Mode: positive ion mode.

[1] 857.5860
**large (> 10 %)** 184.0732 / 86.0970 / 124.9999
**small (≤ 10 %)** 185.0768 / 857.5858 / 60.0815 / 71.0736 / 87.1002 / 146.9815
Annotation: Likely the lipid PC 42:9 (C50H82NO8P, [M+H]+). What was isolated is the M+1 isotope of that ion. Confidence 0.75. RT = 12.4 min

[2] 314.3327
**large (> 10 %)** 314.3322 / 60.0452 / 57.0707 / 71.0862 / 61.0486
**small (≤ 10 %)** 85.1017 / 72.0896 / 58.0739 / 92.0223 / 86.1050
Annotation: Fragments with one fitting formula: 85.1017 C6H13+, 71.0862 C5H11+. No confident formula. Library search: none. RT = 9.0 min

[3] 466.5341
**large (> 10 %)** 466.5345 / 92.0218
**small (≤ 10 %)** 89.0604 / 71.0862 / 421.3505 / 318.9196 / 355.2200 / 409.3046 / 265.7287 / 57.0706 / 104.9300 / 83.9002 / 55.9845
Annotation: Fragments with one fitting formula: 89.0604 C4H9O2+, 71.0862 C5H11+, 57.0706 C4H9+. No confident formula. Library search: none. RT = 12.8 min

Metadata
Organism or sample type: Homo sapiens
Mass spectrometer: Q-Exactive MS
Study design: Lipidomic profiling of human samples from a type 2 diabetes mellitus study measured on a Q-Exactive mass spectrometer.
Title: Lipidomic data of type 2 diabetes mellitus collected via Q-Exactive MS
